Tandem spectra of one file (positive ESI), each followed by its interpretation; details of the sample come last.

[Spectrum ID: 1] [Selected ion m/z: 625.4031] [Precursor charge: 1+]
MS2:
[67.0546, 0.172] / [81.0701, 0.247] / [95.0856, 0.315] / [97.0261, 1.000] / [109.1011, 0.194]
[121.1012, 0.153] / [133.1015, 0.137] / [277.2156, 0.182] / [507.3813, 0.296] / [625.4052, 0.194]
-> Tentative composition C36H58NaO7+. This scan alone may not settle the call. Confidence 0.70. It comes off at 5.3 min.
Annotated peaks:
  67.0546 = C5H7+
  81.0701 = C6H9+
  95.0856 = C7H11+
  97.0261 = C3H6NaO2+
  109.1011 = C8H13+
  133.1015 = C10H13+
  625.4052 = C36H58NaO7+ (precursor)

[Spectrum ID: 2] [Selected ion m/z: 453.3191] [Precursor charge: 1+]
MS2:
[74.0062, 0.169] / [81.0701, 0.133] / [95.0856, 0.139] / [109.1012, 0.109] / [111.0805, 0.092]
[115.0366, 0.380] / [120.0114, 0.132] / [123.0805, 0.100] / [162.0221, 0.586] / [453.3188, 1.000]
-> Tentative composition C24H46NaO6+. This scan alone may not settle the call. Confidence 0.75. It comes off at 5.3 min.
Annotated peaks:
  81.0701 = C6H9+
  95.0856 = C7H11+
  109.1012 = C8H13+
  111.0805 = C7H11O+
  115.0366 = C3H8NaO3+
  123.0805 = C8H11O+
  453.3188 = C24H46NaO6+ (precursor)

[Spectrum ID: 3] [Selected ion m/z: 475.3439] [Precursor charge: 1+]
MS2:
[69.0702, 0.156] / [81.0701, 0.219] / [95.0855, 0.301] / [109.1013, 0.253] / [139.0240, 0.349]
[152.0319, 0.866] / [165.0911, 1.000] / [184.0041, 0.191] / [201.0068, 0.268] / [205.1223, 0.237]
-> Tentative composition C29H47O5+. Confidence 0.54. It comes off at 5.3 min.
Annotated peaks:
  69.0702 = C5H9+
  81.0701 = C6H9+
  95.0855 = C7H11+
  109.1013 = C8H13+
  165.0911 = C10H13O2+
  205.1223 = C13H17O2+

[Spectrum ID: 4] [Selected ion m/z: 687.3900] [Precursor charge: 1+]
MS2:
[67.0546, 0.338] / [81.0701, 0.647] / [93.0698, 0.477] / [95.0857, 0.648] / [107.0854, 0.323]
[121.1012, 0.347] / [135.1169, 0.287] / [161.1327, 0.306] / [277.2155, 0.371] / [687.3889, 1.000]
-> Fragments with one fitting formula: 161.1327 C12H17+, 135.1169 C10H15+, 107.0854 C8H11+, 95.0857 C7H11+, 93.0698 C7H9+, 81.0701 C6H9+, 67.0546 C5H7+. It comes off at 5.3 min.

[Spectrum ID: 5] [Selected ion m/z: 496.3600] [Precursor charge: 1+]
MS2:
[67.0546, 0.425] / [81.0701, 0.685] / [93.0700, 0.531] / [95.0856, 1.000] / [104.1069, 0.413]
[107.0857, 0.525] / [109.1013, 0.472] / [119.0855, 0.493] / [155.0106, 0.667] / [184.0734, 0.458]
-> Fragments with one fitting formula: 119.0855 C9H11+, 109.1013 C8H13+, 107.0857 C8H11+, 104.1069 C5H14NO+, 95.0856 C7H11+, 93.0700 C7H9+, 81.0701 C6H9+, 67.0546 C5H7+. Formula candidates: C26H51NNaO6+ (100% of fragment height). It comes off at 5.3 min.

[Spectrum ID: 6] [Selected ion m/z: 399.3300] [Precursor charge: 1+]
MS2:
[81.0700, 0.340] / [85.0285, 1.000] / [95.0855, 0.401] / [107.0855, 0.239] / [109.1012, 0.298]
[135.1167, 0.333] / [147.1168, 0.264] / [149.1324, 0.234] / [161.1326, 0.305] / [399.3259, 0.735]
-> Fragments with one fitting formula: 161.1326 C12H17+, 149.1324 C11H17+, 147.1168 C11H15+, 135.1167 C10H15+, 109.1012 C8H13+, 107.0855 C8H11+, 95.0855 C7H11+, 85.0285 C4H5O2+, 81.0700 C6H9+. It comes off at 5.3 min.

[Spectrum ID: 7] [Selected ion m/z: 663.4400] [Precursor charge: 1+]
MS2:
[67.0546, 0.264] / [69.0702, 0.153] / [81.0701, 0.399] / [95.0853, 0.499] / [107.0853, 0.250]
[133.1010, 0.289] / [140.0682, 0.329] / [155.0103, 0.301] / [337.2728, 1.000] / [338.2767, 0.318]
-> Fragments with one fitting formula: 133.1010 C10H13+, 107.0853 C8H11+, 95.0853 C7H11+, 81.0701 C6H9+, 69.0702 C5H9+, 67.0546 C5H7+. It comes off at 5.4 min.

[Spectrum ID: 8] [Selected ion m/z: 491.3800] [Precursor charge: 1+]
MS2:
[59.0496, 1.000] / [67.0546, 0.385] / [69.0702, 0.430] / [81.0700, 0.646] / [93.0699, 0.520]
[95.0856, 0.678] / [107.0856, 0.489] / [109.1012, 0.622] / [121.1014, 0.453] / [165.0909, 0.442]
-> Fragments with one fitting formula: 109.1012 C8H13+, 107.0856 C8H11+, 95.0856 C7H11+, 93.0699 C7H9+, 81.0700 C6H9+, 69.0702 C5H9+, 67.0546 C5H7+, 59.0496 C3H7O+. Formula candidates: C24H51N4O6+ (100% of fragment height). It comes off at 5.4 min.

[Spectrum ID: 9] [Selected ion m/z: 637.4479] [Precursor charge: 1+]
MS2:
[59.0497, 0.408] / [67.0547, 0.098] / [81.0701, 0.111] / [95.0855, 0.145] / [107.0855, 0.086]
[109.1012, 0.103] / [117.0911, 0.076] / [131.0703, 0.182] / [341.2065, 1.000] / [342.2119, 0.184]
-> Fragments with one fitting formula: 109.1012 C8H13+, 107.0855 C8H11+, 95.0855 C7H11+, 81.0701 C6H9+, 67.0547 C5H7+, 59.0497 C3H7O+. It comes off at 5.4 min.

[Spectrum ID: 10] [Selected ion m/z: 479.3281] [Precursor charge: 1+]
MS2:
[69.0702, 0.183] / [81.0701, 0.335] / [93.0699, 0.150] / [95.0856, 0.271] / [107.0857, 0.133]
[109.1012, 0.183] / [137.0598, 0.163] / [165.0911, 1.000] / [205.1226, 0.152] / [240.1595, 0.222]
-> Fragments with one fitting formula: 109.1012 C8H13+, 107.0857 C8H11+, 95.0856 C7H11+, 93.0699 C7H9+, 81.0701 C6H9+, 69.0702 C5H9+. Formula candidates: C30H43N2O3+ (96% of fragment height). It comes off at 5.4 min.

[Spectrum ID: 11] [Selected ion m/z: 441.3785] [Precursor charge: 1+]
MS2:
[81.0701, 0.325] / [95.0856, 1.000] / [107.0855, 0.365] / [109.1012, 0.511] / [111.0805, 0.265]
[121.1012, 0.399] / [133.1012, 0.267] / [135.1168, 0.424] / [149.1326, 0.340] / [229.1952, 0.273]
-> Fragments with one fitting formula: 149.1326 C11H17+, 135.1168 C10H15+, 133.1012 C10H13+, 109.1012 C8H13+, 107.0855 C8H11+, 95.0856 C7H11+, 81.0701 C6H9+. It comes off at 5.4 min.

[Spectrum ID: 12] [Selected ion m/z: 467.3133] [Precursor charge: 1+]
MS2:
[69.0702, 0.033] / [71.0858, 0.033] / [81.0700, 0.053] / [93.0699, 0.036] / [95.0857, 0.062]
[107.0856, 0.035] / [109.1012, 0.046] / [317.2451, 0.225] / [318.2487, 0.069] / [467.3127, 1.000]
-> Fragments with one fitting formula: 109.1012 C8H13+, 107.0856 C8H11+, 95.0857 C7H11+, 93.0699 C7H9+, 81.0700 C6H9+, 71.0858 C5H11+, 69.0702 C5H9+. It comes off at 5.4 min.

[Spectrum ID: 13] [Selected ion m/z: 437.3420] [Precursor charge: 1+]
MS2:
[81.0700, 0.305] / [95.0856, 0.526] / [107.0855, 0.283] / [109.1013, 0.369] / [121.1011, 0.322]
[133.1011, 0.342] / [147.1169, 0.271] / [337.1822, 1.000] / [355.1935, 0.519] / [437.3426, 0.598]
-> Ion formula C30H45O2+; adduct and structure open. Confidence 1.00. It comes off at 5.4 min.
Candidates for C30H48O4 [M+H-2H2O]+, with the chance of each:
  Hederagenin, CC1(C)CCC2(C(=O)O)CCC3(C)C(=CCC4C5(C)CCC(O)C(C)(CO)C5CCC43C)C2C1 (0.12)
  none of these (0.88)
Annotated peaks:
  81.0700 = C6H9+
  95.0856 = C7H11+
  107.0855 = C8H11+
  109.1013 = C8H13+
  133.1011 = C10H13+
  147.1169 = C11H15+
  437.3426 = C30H45O2+ (precursor)

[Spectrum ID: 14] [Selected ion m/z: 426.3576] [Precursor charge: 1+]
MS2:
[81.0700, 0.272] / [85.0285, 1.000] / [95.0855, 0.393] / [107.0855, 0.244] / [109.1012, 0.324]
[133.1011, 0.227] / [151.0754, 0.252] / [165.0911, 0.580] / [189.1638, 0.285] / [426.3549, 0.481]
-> Ion formula C25H48NO4+; adduct and structure open. Likely class: Fatty Acyls. This scan alone may not settle the call. Confidence 0.97. It comes off at 5.4 min.
Annotated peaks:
  81.0700 = C6H9+
  85.0285 = C4H5O2+
  95.0855 = C7H11+
  107.0855 = C8H11+
  109.1012 = C8H13+
  133.1011 = C10H13+
  151.0754 = C9H11O2+
  165.0911 = C10H13O2+
  189.1638 = C14H21+
  426.3549 = C25H48NO4+ (precursor)

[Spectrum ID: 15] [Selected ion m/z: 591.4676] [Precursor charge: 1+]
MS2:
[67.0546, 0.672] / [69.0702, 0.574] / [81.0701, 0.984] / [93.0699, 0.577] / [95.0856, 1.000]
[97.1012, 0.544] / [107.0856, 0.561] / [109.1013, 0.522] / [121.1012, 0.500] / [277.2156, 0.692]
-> Fragments with one fitting formula: 109.1013 C8H13+, 107.0856 C8H11+, 97.1012 C7H13+, 95.0856 C7H11+, 93.0699 C7H9+, 81.0701 C6H9+, 69.0702 C5H9+, 67.0546 C5H7+. It comes off at 5.4 min.

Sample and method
Organism: Mus musculus
Instrument: Q Exactive
Preparation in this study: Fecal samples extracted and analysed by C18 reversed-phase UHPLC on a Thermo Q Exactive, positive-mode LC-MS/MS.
Treatment: control (no sleep disruption)
Latitude and longitude as deposited: 42.06 N, 87.67 W
Time: day 4 of sleep disruption
Medium: regular chow diet
Method: C18 RP UHPLC, Q Exactive, positive mode
Strain: C57BL/6N
Material: feces
Data set: ONR MouseStudy
